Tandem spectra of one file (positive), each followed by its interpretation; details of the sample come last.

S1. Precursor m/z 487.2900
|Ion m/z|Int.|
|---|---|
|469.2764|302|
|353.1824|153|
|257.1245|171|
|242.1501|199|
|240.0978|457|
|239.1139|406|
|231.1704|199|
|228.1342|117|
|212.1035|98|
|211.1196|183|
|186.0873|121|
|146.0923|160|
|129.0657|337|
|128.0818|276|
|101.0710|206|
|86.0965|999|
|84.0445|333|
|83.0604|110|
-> C21H39N6O7+; most likely C21H38N6O7 as [M+H]+. No structure assigned. Class: Polypeptides. RT 110 s.
Assigned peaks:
- 469.2764 C21H37N6O6+ loss of H2O
- 353.1824 C16H25N4O5+ loss of C5H14N2O2
- 257.1245 C10H17N4O4+
- 242.1501 C11H20N3O3+
- 240.0978 C10H14N3O4+
- 239.1139 C10H15N4O3+
- 231.1704 C11H23N2O3+
- 228.1342 C10H18N3O3+
- 212.1035 C9H14N3O3+
- 211.1196 C9H15N4O2+
- 186.0873 C7H12N3O3+
- 146.0923 C5H12N3O2+
- 129.0657 C5H9N2O2+
- 128.0818 C5H10N3O+
- 101.0710 C4H9N2O+
- 86.0965 C5H12N+
- 84.0445 C4H6NO+
- 83.0604 C4H7N2+
Chance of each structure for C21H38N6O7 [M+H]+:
- CC(C)CC(NC(=O)C(CCC(N)=O)NC(=O)C(N)CCC(N)=O)C(=O)NC(C(=O)O)C(C)C (in silico): 12%
- none of these: 88%

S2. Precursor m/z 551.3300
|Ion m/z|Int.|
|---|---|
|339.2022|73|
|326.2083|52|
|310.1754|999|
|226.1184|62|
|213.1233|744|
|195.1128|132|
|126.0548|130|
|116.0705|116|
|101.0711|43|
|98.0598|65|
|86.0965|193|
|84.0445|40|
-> Fragments with one fitting formula: 126.0548 C6H8NO2+, 116.0705 C5H10NO2+, 86.0965 C5H12N+. Formula: undetermined. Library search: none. RT 117 s.

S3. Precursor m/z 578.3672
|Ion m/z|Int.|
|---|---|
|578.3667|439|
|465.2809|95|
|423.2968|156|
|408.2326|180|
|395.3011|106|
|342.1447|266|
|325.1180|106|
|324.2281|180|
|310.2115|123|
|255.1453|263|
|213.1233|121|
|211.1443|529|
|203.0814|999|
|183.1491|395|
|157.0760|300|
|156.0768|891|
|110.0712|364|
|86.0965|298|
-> Fragments with one fitting formula: 157.0760 C10H9N2+, 156.0768 C6H10N3O2+, 110.0712 C5H8N3+, 86.0965 C5H12N+. Formula: undetermined. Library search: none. RT 125 s.

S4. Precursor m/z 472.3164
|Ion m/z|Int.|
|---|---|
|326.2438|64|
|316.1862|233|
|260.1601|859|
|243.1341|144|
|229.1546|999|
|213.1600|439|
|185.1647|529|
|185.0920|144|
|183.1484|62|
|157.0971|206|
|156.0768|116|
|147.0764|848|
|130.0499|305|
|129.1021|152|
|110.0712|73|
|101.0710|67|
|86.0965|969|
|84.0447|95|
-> Ranked ion formulas (unconfirmed): C27H42N3O4+ (score 0.51, explains 93%). The first would be C27H41N3O4 as [M+H]+. Under C27H42N3O4+: peaks explained: 326.2438 C17H32N3O3+, 260.1601 C11H22N3O4+, 243.1341 C11H19N2O4+, 229.1546 C11H21N2O3+, 213.1600 C11H21N2O2+, 185.1647 C10H21N2O+, 185.0920 C8H13N2O3+, 183.1484 C10H19N2O+, 157.0971 C7H13N2O2+, 156.0768 C6H10N3O2+, 147.0764 C5H11N2O3+, 130.0499 C5H8NO3+, 129.1021 C6H13N2O+, 110.0712 C5H8N3+, 101.0710 C4H9N2O+, 86.0965 C5H12N+, 84.0447 C4H6NO+. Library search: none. RT 125 s.

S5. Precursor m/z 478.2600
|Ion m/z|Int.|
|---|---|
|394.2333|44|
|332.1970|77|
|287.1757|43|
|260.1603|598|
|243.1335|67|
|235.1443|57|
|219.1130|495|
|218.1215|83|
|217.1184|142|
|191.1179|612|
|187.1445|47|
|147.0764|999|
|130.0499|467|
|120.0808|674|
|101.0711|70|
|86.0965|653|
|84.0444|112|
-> Fragments with one fitting formula: 147.0764 C5H11N2O3+, 130.0499 C5H8NO3+, 120.0808 C8H10N+, 101.0711 C4H9N2O+, 86.0965 C5H12N+, 84.0444 C4H6NO+. Formula: undetermined. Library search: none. RT 131 s.

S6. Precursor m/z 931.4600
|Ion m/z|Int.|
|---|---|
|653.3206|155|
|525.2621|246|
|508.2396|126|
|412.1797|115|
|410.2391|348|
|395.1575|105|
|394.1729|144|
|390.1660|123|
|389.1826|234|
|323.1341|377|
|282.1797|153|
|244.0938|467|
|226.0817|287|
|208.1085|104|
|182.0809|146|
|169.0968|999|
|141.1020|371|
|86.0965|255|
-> Fragments with one fitting formula: 86.0965 C5H12N+. Formula: undetermined. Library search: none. RT 136 s.

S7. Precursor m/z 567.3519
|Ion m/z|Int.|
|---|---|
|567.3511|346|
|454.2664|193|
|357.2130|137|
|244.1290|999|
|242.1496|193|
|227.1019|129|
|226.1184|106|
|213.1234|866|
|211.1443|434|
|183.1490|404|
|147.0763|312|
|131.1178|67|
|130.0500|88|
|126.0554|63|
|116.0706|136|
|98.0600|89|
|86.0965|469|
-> Fragments with one fitting formula: 147.0763 C5H11N2O3+, 131.1178 C6H15N2O+, 130.0500 C5H8NO3+, 126.0554 C6H8NO2+, 116.0706 C5H10NO2+, 98.0600 C5H8NO+, 86.0965 C5H12N+. Formula: undetermined. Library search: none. RT 137 s.

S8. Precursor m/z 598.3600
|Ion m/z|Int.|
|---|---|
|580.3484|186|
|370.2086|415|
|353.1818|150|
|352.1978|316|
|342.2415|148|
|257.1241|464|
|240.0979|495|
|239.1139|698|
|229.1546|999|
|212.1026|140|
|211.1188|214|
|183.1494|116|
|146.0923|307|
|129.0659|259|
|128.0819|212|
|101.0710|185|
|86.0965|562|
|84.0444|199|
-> Mass differences fit H2O to 580.3484. Fragments with one fitting formula: 146.0923 C5H12N3O2+, 129.0659 C5H9N2O2+, 128.0819 C5H10N3O+, 101.0710 C4H9N2O+, 86.0965 C5H12N+, 84.0444 C4H6NO+. Ranked ion formulas (unconfirmed): C32H48N5O6+ (score 0.20, explains 100%). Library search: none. RT 148 s.

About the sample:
Sample origin: Zea mays
Instrument: Q-Exactive
Preparation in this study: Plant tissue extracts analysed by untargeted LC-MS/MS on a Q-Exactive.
Sample: material: seed; time: time point T2; treatment: uninoculated control
Project: Corn Time Laps II
Repository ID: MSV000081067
